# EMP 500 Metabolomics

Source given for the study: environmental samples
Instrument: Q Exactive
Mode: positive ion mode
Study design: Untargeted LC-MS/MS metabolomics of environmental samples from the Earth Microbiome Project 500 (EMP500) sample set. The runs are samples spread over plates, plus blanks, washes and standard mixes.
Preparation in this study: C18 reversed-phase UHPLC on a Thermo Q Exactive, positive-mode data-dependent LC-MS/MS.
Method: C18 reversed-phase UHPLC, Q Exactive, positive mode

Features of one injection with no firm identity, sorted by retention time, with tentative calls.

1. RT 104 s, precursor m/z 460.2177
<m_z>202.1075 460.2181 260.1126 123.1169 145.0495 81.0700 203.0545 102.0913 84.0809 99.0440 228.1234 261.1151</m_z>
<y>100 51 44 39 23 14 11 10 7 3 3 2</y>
<ion>"C9H16NO4+" "precursor" "C11H18NO6+" "C9H15+" "C6H9O4+" "C6H9+" "C8H11O6+" "C5H12NO+" "C5H10N+" "" "" ""</ion>
Result: Best ion formula, uncertain: C21H34NO10+. Estimated probability 0.58.
Structure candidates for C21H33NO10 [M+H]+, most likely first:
  CC1(C)CC(OC(=O)CCC(=O)O)CC(C)(C)N1CCOC(=O)CCC(=O)OCC(=O)O (in silico), p=11%
  not listed, p=89%

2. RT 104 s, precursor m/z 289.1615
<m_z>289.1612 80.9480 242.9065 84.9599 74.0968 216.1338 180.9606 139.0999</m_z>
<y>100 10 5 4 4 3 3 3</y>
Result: Composition C12H26NaO6+; not identified further. Another ion of the same compound would help confirm this.

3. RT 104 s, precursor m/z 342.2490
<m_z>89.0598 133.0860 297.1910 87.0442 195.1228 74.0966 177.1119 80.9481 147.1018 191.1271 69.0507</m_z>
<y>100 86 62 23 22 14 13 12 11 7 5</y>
<ion>"C4H9O2+" "C6H13O3+" "C13H29O7+ (C2H7N lost)" "C4H7O2+" "C8H19O5+ (C7H17NO2 lost)" "" "C8H17O4+ (C7H19NO3 lost)" "" "C7H15O3+ (C8H21NO4 lost)" "" ""</ion>
Result: Ion C15H36NO7+, likely [M+NH4]+ of C15H32O7; structure open. Estimated probability 0.77.
Structure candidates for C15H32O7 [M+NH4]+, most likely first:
  CC(C)OCCOCCOCCOCCOCCOCCO, p=14%
  CCCOCCOCCOCCOCCOCCOCCO, p=5%
  not listed, p=81%

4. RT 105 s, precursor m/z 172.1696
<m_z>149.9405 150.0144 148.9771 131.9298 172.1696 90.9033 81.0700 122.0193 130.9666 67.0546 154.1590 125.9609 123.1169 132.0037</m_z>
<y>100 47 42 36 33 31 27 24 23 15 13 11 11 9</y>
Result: Ion C10H22NO+, likely [M+H]+ of C10H21NO; structure open. Some main peaks are unassigned, so the spectrum may be mixed.

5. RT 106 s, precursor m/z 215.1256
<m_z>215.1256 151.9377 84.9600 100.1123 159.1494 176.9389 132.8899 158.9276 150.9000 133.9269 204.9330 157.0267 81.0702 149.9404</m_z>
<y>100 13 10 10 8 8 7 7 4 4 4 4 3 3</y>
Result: Composition C9H20NaO4+; not identified further. Another ion of the same compound would help confirm this.

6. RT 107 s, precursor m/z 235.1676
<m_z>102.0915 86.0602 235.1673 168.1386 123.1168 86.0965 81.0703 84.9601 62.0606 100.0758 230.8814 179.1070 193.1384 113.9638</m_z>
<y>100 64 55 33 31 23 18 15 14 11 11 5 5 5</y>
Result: Small ions: 168.1386 C10H18NO+, 123.1168 C9H15+, 86.0965 C5H12N+, 81.0703 C6H9+, 62.0606 C2H8NO+. Commonly read as 86.0965 (leucine or isoleucine immonium), though other structures fit.

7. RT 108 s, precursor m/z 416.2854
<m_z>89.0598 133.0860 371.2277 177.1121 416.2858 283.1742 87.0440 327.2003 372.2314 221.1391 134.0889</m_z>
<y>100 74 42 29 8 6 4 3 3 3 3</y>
<ion>"C4H9O2+" "C6H13O3+" "C16H35O9+ (C2H7N lost)" "C8H17O4+" "precursor" "C12H27O7+ (C6H15NO2 lost)" "C4H7O2+" "" "" "" ""</ion>
Result: Ion C18H42NO9+, likely [M+NH4]+ of C18H38O9; structure open. Estimated probability 0.84.
Structure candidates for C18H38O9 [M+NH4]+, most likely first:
  3,6,9,12,15,18,21,24-octaoxahexacosan-1-ol, CCOCCOCCOCCOCCOCCOCCOCCOCCO, p=41%
  not listed, p=59%

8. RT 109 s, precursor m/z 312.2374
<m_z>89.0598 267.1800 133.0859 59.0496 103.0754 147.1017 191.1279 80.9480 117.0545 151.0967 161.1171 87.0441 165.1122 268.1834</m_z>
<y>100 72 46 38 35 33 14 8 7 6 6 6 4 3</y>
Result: Mass differences fit C2H7N to 267.1800. Small ions: 89.0598 C4H9O2+, 87.0441 C4H7O2+, 59.0496 C3H7O+. Commonly read as 89.0598 (polyethylene glycol unit), though other structures fit.

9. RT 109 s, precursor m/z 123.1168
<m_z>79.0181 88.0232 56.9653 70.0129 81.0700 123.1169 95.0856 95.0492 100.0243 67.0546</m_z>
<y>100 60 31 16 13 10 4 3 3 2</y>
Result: Best ion formula, uncertain: C9H15+. Some main peaks are unassigned, so the spectrum may be mixed.

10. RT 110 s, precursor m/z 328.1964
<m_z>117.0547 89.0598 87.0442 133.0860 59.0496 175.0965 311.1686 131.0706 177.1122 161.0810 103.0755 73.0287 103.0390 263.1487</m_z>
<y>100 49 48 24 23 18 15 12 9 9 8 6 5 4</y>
<ion>"C5H9O3+" "C4H9O2+" "C4H7O2+" "C6H13O3+ (C7H17NO5 lost)" "C3H7O+" "C8H15O4+ (C5H15NO4 lost)" "C13H27O8+ (NH3 lost)" "C6H11O3+ (C7H19NO5 lost)" "C8H17O4+ (C5H13NO4 lost)" "C7H13O4+ (C6H17NO4 lost)" "C5H11O2+" "C3H5O2+" "C4H7O3+" "C12H23O6+ (CH7NO2 lost)"</ion>
Result: Likely COC(=O)COCCOCCOCCOCCOCCO (C13H26O8, [M+NH4]+). Estimated probability 0.71.
Structure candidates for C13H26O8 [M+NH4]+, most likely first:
  COC(=O)COCCOCCOCCOCCOCCO, p=71%
  not listed, p=29%

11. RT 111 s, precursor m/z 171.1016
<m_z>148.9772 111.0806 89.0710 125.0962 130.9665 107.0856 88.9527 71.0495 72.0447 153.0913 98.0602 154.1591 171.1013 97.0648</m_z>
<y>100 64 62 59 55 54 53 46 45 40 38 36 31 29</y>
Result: Mass differences fit H2O to 153.0913, CH2O2 to 125.0962, C2H4O2 to 111.0806, CH2O2 + H2O to 107.0856. Small ions: 107.0856 C8H11+, 98.0602 C5H8NO+, 71.0495 C4H7O+.

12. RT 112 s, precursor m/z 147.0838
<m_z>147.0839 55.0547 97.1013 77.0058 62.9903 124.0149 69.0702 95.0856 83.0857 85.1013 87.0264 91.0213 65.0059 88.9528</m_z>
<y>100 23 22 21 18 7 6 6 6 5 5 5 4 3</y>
<ion>"precursor" "C4H7+ (C3H8OS lost)" "C7H13+ (H2OS lost)" "C2H5OS+ (C5H10 lost)" "CH3OS+ (C6H12 lost)" "" "C5H9+ (C2H6OS lost)" "C7H11+ (H4OS lost)" "C6H11+ (CH4OS lost)" "C6H13+ (CH2OS lost)" "C4H7S+ (C3H8O lost)" "C3H7OS+ (C4H8 lost)" "CH5OS+ (C6H10 lost)" ""</ion>
Result: Ion C7H15OS+, likely [M+H]+ of C7H14OS; structure open. Estimated probability 0.85.

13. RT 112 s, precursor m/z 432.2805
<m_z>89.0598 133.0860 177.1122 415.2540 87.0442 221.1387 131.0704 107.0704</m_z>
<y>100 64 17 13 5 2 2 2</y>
<ion>"C4H9O2+" "C6H13O3+" "C8H17O4+" "C18H39O10+ (NH3 lost)" "C4H7O2+" "" "" ""</ion>
Result: Likely Nonaethylene glycol, OCCOCCOCCOCCOCCOCCOCCOCCOCCO (C18H38O10, [M+NH4]+). Estimated probability 0.88.
Structure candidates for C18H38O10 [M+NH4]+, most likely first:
  Nonaethylene glycol, OCCOCCOCCOCCOCCOCCOCCOCCOCCO, p=88%
  not listed, p=12%

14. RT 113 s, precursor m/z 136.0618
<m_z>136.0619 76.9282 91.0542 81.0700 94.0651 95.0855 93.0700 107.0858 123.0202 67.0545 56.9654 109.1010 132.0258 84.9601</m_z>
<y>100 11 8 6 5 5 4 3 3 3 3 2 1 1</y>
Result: Best ion formula, uncertain: C5H6N5+. This scan alone may not settle the call.

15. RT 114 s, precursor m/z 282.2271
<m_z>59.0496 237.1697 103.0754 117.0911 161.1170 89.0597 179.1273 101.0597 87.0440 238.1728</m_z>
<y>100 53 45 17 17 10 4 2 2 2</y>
<ion>"C3H7O+" "C11H25O5+ (C2H7N lost)" "C5H11O2+ (C8H21NO3 lost)" "C6H13O2+ (C7H19NO3 lost)" "" "C4H9O2+ (C9H23NO3 lost)" "" "" "" ""</ion>
Result: Best ion formula, uncertain: C13H32NO5+. Estimated probability 0.70.

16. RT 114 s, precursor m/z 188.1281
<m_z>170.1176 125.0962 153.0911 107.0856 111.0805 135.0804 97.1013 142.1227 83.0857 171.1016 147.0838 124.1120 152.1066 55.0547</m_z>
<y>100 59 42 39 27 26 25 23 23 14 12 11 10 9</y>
<ion>"C9H16NO2+ (H2O lost)" "C8H13O+ (CH5NO2 lost)" "C9H13O2+ (H2O + NH3 lost)" "C8H11+ (CH7NO3 lost)" "C7H11O+ (C2H7NO2 lost)" "C9H11O+ (2 H2O + NH3 lost)" "C7H13+ (C2H5NO3 lost)" "C8H16NO+ (CH2O2 lost)" "C6H11+ (C3H7NO3 lost)" "C9H15O3+ (NH3 lost)" "" "C8H14N+ (CH2O2 + H2O lost)" "C9H14NO+ (2 H2O lost)" "C4H7+ (C5H11NO3 lost)"</ion>
Result: Tentatively 9-amino-9-oxononanoic acid, NC(=O)CCCCCCCC(=O)O (C9H17NO3, [M+H]+). Estimated probability 0.52.
Structure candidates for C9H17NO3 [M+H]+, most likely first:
  9-amino-9-oxononanoic acid, NC(=O)CCCCCCCC(=O)O, p=52%
  8-amino-7-oxononanoic acid, CC(N)C(=O)CCCCCC(=O)O, p=7%
  8-amino-2-methyl-8-oxooctanoic acid, CC(CCCCCC(N)=O)C(=O)O, p=5%
  not listed, p=36%

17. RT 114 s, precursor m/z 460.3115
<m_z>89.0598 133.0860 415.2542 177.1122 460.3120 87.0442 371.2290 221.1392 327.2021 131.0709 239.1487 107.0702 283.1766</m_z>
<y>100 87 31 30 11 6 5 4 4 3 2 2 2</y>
<ion>"C4H9O2+" "C6H13O3+" "C18H39O10+ (C2H7N lost)" "C8H17O4+" "precursor" "C4H7O2+" "C16H35O9+ (C4H11NO lost)" "C10H21O5+" "C14H31O8+ (C6H15NO2 lost)" "" "" "" ""</ion>
Result: Tentatively PEG-10EO, CCOCCOCCOCCOCCOCCOCCOCCOCCOCCO (C20H42O10, [M+NH4]+). Estimated probability 0.55.
Structure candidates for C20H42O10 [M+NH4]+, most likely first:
  PEG-10EO, CCOCCOCCOCCOCCOCCOCCOCCOCCOCCO, p=55%
  not listed, p=45%

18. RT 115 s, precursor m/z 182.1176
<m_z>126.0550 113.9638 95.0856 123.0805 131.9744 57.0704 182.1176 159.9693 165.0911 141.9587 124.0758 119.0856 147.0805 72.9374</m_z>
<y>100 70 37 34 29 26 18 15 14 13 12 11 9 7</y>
<ion>"C6H8NO2+ (C4H8 lost)" "" "C7H11+ (C3H5NO2 lost)" "C8H11O+ (C2H5NO lost)" "" "C4H9+ (C6H7NO2 lost)" "precursor" "" "C10H13O2+ (NH3 lost)" "" "C7H10NO+ (C3H6O lost)" "C9H11+ (CH5NO2 lost)" "C10H11O+ (H2O + NH3 lost)" ""</ion>
Result: Ion C10H16NO2+, likely [M+H]+ of C10H15NO2; structure open. Estimated probability 0.85.

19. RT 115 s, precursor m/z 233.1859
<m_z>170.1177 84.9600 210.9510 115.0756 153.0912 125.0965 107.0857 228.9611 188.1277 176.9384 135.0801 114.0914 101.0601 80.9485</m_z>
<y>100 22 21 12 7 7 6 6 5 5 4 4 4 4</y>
<ion>"C9H16NO2+ (C2H9NO lost)" "" "" "C6H11O2+ (C5H14N2O lost)" "" "C8H13O+ (C3H12N2O2 lost)" "C8H11+ (C3H14N2O3 lost)" "" "C9H18NO3+ (C2H7N lost)" "" "" "C6H12NO+ (C5H13NO2 lost)" "C5H9O2+ (C6H16N2O lost)" ""</ion>
Result: Ion C11H25N2O3+, likely [M+NH4]+ of C11H21NO3; structure open. Estimated probability 0.84.
Structure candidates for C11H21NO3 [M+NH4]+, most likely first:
  ethyl 9-amino-9-oxononanoate, CCOC(=O)CCCCCCCC(N)=O, p=41%
  CN(C)C(=O)CCCCCCCC(=O)O (in silico), p=3%
  not listed, p=56%

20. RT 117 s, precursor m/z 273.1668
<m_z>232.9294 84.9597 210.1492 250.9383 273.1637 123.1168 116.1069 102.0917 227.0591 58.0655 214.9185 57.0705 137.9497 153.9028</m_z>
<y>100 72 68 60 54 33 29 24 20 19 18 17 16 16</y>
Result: Small ions: 123.1168 C9H15+, 58.0655 C3H8N+, 57.0705 C4H9+.

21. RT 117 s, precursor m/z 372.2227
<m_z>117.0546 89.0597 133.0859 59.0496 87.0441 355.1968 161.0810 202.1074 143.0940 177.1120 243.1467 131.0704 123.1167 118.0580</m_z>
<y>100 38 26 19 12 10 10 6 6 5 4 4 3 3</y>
<ion>"C5H9O3+" "C4H9O2+" "C6H13O3+" "C3H7O+" "C4H7O2+" "C15H31O9+ (NH3 lost)" "C7H13O4+" "C9H16NO4+ (C6H18O5 lost)" "" "C8H17O4+ (C7H17NO5 lost)" "" "" "" ""</ion>
Result: Likely COC(=O)COCCOCCOCCOCCOCCOCCO (C15H30O9, [M+NH4]+). Estimated probability 0.72.
Structure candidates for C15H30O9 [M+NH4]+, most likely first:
  COC(=O)COCCOCCOCCOCCOCCOCCO, p=72%
  O=C(O)CCOCCOCCOCCOCCOCCOCCO, p=5%
  not listed, p=23%

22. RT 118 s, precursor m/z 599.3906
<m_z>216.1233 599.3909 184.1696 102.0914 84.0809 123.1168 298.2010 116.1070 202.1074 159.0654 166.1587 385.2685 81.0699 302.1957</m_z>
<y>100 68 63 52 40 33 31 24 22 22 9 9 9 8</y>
<ion>"C10H18NO4+" "precursor" "C11H22NO+" "C5H12NO+" "C5H10N+" "C9H15+" "C16H28NO4+" "C6H14NO+" "C9H16NO4+" "C7H11O4+" "C11H20N+" "C20H37N2O5+" "C6H9+" "C15H28NO5+"</ion>
Result: Best ion formula, uncertain: C31H55N2O9+. Estimated probability 0.67.

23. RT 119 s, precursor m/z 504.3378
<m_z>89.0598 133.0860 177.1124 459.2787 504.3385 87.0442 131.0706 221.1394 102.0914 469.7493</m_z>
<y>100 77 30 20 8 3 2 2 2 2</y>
<ion>"C4H9O2+" "C6H13O3+" "C8H17O4+" "C20H43O11+ (C2H7N lost)" "precursor" "" "" "" "" ""</ion>
Result: Tentatively CCOCCOCCOCCOCCOCCOCCOCCOCCOCCOCCO (C22H46O11, [M+NH4]+). Estimated probability 0.64.
Structure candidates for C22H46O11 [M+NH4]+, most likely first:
  CCOCCOCCOCCOCCOCCOCCOCCOCCOCCOCCO, p=64%
  OCCOCCOCCOCCOCCCCOCCOCCOCCOCCOCCO, p=3%
  not listed, p=33%

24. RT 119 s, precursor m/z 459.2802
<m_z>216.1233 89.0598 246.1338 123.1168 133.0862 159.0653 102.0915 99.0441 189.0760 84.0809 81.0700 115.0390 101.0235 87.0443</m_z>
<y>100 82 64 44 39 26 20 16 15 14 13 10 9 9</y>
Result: Small ions: 133.0862 C6H13O3+, 123.1168 C9H15+, 115.0390 C5H7O3+, 101.0235 C4H5O3+, 89.0598 C4H9O2+, 87.0443 C4H7O2+, 84.0809 C5H10N+, 81.0700 C6H9+. Commonly read as 133.0862 (polyethylene glycol unit), 89.0598 (polyethylene glycol unit), though other structures fit.

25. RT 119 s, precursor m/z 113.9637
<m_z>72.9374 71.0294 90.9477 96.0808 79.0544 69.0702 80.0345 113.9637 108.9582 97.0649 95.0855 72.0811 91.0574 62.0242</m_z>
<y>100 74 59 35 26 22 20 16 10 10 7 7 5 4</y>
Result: Reads as iron adduct ion (FeC2H4NO+). This scan alone may not settle the call. Estimated probability 0.95.

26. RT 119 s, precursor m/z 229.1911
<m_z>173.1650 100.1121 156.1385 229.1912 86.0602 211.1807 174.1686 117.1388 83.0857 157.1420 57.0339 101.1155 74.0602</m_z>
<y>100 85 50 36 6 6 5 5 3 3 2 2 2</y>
<ion>"C9H21N2O+ (C3H4O lost)" "C6H14N+ (C6H11NO2 lost)" "C9H18NO+ (C3H7NO lost)" "precursor" "C4H8NO+ (C8H17NO lost)" "C12H23N2O+ (H2O lost)" "" "C6H17N2+ (C6H8O2 lost)" "" "" "" "" ""</ion>
Result: Likely N-[6-(propanoylamino)hexyl]propanamide, CCC(=O)NCCCCCCNC(=O)CC (C12H24N2O2, [M+H]+). Estimated probability 0.74.
Structure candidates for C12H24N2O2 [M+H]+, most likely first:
  N-[6-(propanoylamino)hexyl]propanamide, CCC(=O)NCCCCCCNC(=O)CC, p=74%
  not listed, p=26%

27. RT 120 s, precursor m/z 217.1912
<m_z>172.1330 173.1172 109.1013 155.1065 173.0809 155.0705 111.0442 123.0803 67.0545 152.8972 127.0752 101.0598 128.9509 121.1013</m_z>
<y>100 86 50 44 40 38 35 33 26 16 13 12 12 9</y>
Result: Mass differences fit C2H7N to 172.1330. Small ions: 109.1013 C8H13+, 67.0545 C5H7+.

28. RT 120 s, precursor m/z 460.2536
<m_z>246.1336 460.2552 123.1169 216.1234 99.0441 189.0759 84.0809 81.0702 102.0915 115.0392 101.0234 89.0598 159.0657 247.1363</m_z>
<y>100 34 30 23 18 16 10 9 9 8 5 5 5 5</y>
<ion>"C11H20NO5+" "precursor" "C9H15+" "C10H18NO4+" "C5H7O2+" "C8H13O5+" "C5H10N+" "C6H9+" "C5H12NO+" "C5H7O3+" "C4H5O3+" "C4H9O2+" "C7H11O4+" ""</ion>
Result: Best ion formula, uncertain: C22H38NO9+. Estimated probability 0.87.

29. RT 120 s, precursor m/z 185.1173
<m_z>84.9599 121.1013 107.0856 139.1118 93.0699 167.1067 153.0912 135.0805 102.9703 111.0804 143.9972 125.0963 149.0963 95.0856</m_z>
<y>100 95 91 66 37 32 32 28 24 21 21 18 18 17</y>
<ion>"" "C9H13+ (CH2O2 + H2O lost)" "C8H11+ (C2H6O3 lost)" "C9H15O+ (CH2O2 lost)" "C7H9+ (C3H8O3 lost)" "C10H15O2+ (H2O lost)" "C9H13O2+ (CH4O lost)" "C9H11O+ (CH6O2 lost)" "" "C7H11O+ (C3H6O2 lost)" "" "C8H13O+ (C2H4O2 lost)" "C10H13O+ (2 H2O lost)" "C7H11+ (C3H6O3 lost)"</ion>
Result: Ion C10H17O3+, likely [M+H]+ of C10H16O3; structure open. Estimated probability 0.78.
